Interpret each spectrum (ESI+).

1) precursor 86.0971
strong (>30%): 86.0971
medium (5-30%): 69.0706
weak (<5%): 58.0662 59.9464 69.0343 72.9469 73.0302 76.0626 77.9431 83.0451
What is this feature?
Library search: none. Formula: undetermined. Precursor loses NH3 to 69.0706, C2H4 to 58.0662. Fragments with one fitting formula: 69.0706 C5H9+. Eluted at 15 s.

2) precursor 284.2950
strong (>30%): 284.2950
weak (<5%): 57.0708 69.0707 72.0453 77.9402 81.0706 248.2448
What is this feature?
Likely formula C18H37NO ([M+H]+, ion C18H38NO+). Confidence 0.84. Eluted at 166 s.
Assigned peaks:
m/z 57.0708 C4H9+
m/z 69.0707 C5H9+
m/z 72.0453 C3H6NO+
m/z 81.0706 C6H9+
m/z 284.2950 precursor

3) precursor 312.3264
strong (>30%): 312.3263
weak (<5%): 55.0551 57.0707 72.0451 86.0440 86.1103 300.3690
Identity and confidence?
Likely formula C20H41NO ([M+H]+, ion C20H42NO+). Likely class: Fatty Acyls. Confidence 0.91. Eluted at 166 s.
Ranked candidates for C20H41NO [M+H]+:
N,N-dimethyloctadecanamide, CCCCCCCCCCCCCCCCCC(=O)N(C)C (0.30)
something else (0.70)
Assigned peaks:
m/z 55.0551 C4H7+
m/z 57.0707 C4H9+
m/z 72.0451 C3H6NO+
m/z 312.3263 precursor

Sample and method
Species: Homo sapiens
Acquired on: Thermo Q Exactive HF hybrid Orbitrap
Study design: Global polar stool metabolomics in children at high risk of peanut allergy, comparing those who developed peanut allergy with those who stayed tolerant. Stool was sampled in infancy and again in mid-childhood from the same children.
Sample: material: feces; clinical group: not peanut allergic (tolerant); chromatography: HILIC; SeQuant ZIC-pHILIC (150 x 2.1 mm,5um); allergic infant: Tolerant 8 yrs
Data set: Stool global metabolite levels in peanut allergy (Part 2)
